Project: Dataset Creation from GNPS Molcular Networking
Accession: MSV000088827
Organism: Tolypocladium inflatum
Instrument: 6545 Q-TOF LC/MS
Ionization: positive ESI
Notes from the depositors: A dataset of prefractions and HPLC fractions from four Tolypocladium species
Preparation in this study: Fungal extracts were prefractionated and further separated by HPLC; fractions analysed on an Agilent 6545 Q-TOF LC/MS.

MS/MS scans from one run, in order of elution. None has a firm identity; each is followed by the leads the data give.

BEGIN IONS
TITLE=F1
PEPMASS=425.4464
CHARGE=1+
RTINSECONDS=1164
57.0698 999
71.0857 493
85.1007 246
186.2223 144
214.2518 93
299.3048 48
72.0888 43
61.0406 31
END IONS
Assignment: Tentatively 1-dodecyl-3-tetradecylurea, CCCCCCCCCCCCCCNC(=O)NCCCCCCCCCCCC or a related isomer (C27H56N2O, [M+H]+).
Structure candidates for C27H56N2O [M+H]+, most likely first: 1-dodecyl-3-tetradecylurea, CCCCCCCCCCCCCCNC(=O)NCCCCCCCCCCCC: 37% | something else: 63%
Annotated peaks: 57.0698: C4H9+ | 71.0857: C5H11+ | 85.1007: C6H13+ | 186.2223: C12H28N+ | 299.3048: C18H39N2O+

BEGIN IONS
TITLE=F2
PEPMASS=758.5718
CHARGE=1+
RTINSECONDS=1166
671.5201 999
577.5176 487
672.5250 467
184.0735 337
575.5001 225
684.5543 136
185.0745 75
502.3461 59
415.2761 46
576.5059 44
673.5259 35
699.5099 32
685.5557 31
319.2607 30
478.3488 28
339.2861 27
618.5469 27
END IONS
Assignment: Ion formula probably C42H81NO8P+. This scan alone may not settle the call.

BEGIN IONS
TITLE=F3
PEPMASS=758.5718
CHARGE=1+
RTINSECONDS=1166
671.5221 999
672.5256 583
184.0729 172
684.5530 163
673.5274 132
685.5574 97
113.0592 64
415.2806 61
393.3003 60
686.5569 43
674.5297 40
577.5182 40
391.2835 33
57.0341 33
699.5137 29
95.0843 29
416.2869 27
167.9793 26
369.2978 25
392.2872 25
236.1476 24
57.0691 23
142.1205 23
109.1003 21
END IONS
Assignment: Ion formula probably C42H81NO8P+. This scan alone may not settle the call.

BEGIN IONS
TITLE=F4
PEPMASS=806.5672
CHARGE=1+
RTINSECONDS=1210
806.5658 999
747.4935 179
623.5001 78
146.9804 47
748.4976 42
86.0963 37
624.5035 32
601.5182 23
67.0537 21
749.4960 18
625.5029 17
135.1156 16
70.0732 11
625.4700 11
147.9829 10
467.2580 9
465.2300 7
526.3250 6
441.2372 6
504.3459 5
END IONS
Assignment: Ion formula probably C44H82NNaO8P+. Class: Glycerophospholipids.
Annotated peaks: 67.0537: C5H7+ | 86.0963: C5H12N+ | 625.4700: C38H67NaO3P+ | 747.4935: C41H73NaO8P+ (loss of C3H9N) | 806.5658: precursor

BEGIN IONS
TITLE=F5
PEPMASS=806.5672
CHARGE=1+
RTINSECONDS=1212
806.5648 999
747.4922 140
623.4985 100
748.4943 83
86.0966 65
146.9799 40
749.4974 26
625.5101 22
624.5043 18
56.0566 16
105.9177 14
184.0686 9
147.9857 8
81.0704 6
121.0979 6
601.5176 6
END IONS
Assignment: Likely the lipid PC 36:3 (C44H82NO8P, [M+Na]+).

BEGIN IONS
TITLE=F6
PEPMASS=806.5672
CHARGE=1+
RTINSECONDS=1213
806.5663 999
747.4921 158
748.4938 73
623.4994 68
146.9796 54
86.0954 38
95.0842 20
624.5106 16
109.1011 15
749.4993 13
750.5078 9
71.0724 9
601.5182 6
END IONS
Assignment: Ion formula probably C44H82NNaO8P+. Class: Glycerophospholipids.
Annotated peaks: 109.1011: C8H13+ | 747.4921: C41H73NaO8P+ (loss of C3H9N) | 806.5663: precursor

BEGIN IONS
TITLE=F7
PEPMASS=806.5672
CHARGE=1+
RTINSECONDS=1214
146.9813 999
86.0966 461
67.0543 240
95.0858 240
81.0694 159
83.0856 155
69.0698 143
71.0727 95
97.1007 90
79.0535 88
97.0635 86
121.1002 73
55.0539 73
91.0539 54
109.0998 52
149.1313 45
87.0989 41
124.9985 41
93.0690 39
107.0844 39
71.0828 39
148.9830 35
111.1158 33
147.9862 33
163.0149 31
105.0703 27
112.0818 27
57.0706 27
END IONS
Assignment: Ion C44H82NNaO8P+, likely [M+Na]+ of C44H82NO8P; structure open. Class: Glycerophospholipids.
Annotated peaks: 55.0539: C4H7+ | 67.0543: C5H7+ | 69.0698: C5H9+ | 79.0535: C6H7+ | 81.0694: C6H9+ | 83.0856: C6H11+ | 86.0966: C5H12N+ | 91.0539: C7H7+ | 95.0858: C7H11+ | 97.1007: C7H13+ | 146.9813: C2H5NaO4P+

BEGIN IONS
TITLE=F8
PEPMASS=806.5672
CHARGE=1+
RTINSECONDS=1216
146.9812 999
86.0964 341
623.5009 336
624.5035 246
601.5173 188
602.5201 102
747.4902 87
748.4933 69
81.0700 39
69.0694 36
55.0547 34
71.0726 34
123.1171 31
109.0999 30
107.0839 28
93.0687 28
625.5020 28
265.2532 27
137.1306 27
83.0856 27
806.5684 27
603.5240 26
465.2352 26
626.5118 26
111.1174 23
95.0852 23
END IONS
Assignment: Ion C44H82NNaO8P+, likely [M+Na]+ of C44H82NO8P; structure open. Class: Glycerophospholipids.
Annotated peaks: 86.0964: C5H12N+ | 146.9812: C2H5NaO4P+ | 806.5684: precursor

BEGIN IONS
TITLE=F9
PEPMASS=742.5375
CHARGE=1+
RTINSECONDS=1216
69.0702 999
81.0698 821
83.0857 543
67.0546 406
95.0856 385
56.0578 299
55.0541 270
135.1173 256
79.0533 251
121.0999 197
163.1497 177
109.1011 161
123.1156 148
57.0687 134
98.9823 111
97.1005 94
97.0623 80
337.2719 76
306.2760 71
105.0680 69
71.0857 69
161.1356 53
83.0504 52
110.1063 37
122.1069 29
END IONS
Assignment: Ion formula C41H77NO8P+; adduct and structure open. Class: Glycerophospholipids. This scan alone may not settle the call.
Annotated peaks: 55.0541: C4H7+ | 67.0546: C5H7+ | 69.0702: C5H9+ | 71.0857: C5H11+ | 79.0533: C6H7+ | 81.0698: C6H9+ | 83.0857: C6H11+ | 95.0856: C7H11+ | 97.1005: C7H13+ | 109.1011: C8H13+ | 135.1173: C10H15+

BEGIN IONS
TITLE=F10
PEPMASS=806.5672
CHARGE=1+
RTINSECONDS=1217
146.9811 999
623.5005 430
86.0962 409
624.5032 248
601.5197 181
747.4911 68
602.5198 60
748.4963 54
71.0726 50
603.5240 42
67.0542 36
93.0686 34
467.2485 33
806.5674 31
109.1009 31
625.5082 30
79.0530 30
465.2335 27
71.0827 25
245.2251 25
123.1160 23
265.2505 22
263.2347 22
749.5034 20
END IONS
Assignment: Ion C44H82NNaO8P+, likely [M+Na]+ of C44H82NO8P; structure open. Class: Glycerophospholipids.
Annotated peaks: 86.0962: C5H12N+ | 146.9811: C2H5NaO4P+ | 601.5197: C39H69O4+ | 747.4911: C41H73NaO8P+ (loss of C3H9N) | 806.5674: precursor

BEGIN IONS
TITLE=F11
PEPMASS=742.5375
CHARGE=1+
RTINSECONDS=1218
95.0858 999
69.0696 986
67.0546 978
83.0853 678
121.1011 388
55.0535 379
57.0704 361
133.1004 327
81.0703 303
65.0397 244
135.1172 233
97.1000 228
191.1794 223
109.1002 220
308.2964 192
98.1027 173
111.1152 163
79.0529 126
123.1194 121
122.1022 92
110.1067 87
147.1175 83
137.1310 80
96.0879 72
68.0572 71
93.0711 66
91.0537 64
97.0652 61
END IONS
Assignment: Likely the lipid PE 36:3 (C41H76NO8P, [M+H]+). This scan alone may not settle the call.
Annotated peaks: 55.0535: C4H7+ | 57.0704: C4H9+ | 67.0546: C5H7+ | 69.0696: C5H9+ | 81.0703: C6H9+ | 83.0853: C6H11+ | 91.0537: C7H7+ | 95.0858: C7H11+ | 97.0652: C6H9O+ | 121.1011: C9H13+ | 133.1004: C10H13+ | 135.1172: C10H15+ | 147.1175: C11H15+ | 191.1794: C14H23+

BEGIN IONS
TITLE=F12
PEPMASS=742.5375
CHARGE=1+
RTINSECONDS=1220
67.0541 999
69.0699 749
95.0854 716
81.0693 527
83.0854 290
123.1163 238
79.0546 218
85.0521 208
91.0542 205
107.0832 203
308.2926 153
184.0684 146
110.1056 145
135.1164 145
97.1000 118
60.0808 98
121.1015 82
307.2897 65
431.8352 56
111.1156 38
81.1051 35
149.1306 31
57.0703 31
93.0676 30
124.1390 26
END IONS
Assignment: Ion formula probably C41H77NO8P+.
Annotated peaks: 60.0808: C3H10N+ | 67.0541: C5H7+ | 69.0699: C5H9+ | 79.0546: C6H7+ | 81.0693: C6H9+ | 83.0854: C6H11+ | 91.0542: C7H7+ | 95.0854: C7H11+ | 121.1015: C9H13+ | 123.1163: C9H15+ | 135.1164: C10H15+

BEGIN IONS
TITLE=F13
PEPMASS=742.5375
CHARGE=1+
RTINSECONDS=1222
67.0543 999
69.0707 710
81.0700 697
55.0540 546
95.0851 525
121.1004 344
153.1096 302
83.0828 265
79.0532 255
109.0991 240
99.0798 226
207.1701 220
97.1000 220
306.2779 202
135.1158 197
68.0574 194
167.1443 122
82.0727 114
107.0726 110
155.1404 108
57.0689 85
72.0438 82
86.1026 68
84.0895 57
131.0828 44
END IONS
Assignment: Likely the lipid PE 36:3 (C41H76NO8P, [M+H]+). This scan alone may not settle the call.
Annotated peaks: 55.0540: C4H7+ | 57.0689: C4H9+ | 67.0543: C5H7+ | 69.0707: C5H9+ | 72.0438: C3H6NO+ | 81.0700: C6H9+ | 95.0851: C7H11+ | 99.0798: C6H11O+ | 107.0726: C7H9N+• | 121.1004: C9H13+

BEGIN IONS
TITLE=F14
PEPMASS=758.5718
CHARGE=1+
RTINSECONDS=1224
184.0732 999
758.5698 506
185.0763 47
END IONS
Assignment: Likely the lipid PC 34:2 (C42H80NO8P, [M+H]+).
Annotated peaks: 184.0732: C5H15NO4P+ | 758.5698: precursor

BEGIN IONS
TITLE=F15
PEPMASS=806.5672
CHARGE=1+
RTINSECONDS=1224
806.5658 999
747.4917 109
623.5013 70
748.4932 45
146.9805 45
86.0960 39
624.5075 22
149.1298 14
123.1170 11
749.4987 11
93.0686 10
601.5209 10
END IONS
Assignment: Ion formula probably C44H82NNaO8P+. Class: Glycerophospholipids.
Annotated peaks: 86.0960: C5H12N+ | 123.1170: C9H15+ | 601.5209: C39H69O4+ | 747.4917: C41H73NaO8P+ (loss of C3H9N) | 806.5658: precursor

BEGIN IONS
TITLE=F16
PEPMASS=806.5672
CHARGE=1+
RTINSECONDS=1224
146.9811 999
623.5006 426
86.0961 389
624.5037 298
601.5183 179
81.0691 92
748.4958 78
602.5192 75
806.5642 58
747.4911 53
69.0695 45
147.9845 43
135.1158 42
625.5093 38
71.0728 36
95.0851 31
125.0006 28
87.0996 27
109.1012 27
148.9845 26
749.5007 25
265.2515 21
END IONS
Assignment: Ion C44H82NNaO8P+, likely [M+Na]+ of C44H82NO8P; structure open. Class: Glycerophospholipids.
Annotated peaks: 69.0695: C5H9+ | 81.0691: C6H9+ | 86.0961: C5H12N+ | 146.9811: C2H5NaO4P+ | 747.4911: C41H73NaO8P+ (loss of C3H9N) | 806.5642: precursor

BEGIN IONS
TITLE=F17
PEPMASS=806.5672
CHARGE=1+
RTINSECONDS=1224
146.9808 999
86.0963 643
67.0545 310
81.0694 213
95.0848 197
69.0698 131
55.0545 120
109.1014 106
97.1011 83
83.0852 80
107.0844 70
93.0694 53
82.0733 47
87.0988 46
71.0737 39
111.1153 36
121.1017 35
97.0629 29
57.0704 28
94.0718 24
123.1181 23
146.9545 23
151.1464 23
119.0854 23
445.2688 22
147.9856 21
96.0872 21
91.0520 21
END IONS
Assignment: Ion C44H82NNaO8P+, likely [M+Na]+ of C44H82NO8P; structure open. Class: Glycerophospholipids.
Annotated peaks: 55.0545: C4H7+ | 67.0545: C5H7+ | 69.0698: C5H9+ | 81.0694: C6H9+ | 83.0852: C6H11+ | 86.0963: C5H12N+ | 93.0694: C7H9+ | 95.0848: C7H11+ | 97.1011: C7H13+ | 109.1014: C8H13+ | 146.9808: C2H5NaO4P+

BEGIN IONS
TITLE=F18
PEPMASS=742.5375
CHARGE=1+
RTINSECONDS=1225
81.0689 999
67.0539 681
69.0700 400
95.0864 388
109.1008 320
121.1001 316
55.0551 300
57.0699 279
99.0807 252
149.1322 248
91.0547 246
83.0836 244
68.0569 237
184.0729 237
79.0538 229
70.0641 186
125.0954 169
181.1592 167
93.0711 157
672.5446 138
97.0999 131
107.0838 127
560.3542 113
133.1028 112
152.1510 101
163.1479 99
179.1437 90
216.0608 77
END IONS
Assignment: Ion C41H77NO8P+, likely [M+H]+ of C41H76NO8P; structure open.
Annotated peaks: 55.0551: C4H7+ | 57.0699: C4H9+ | 67.0539: C5H7+ | 69.0700: C5H9+ | 79.0538: C6H7+ | 81.0689: C6H9+ | 91.0547: C7H7+ | 95.0864: C7H11+ | 99.0807: C6H11O+ | 109.1008: C8H13+ | 125.0954: C8H13O+ | 149.1322: C11H17+ | 163.1479: C12H19+ | 179.1437: C12H19O+ | 181.1592: C12H21O+ | 184.0729: C5H15NO4P+

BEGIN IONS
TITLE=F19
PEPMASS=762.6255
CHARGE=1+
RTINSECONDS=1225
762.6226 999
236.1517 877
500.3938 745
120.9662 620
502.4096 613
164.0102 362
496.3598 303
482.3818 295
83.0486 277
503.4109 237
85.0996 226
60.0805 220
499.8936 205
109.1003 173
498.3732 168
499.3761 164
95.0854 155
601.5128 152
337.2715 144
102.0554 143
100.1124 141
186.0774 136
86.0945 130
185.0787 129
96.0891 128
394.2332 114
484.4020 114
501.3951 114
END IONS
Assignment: Ion formula probably C46H84NO7+. This scan alone may not settle the call.
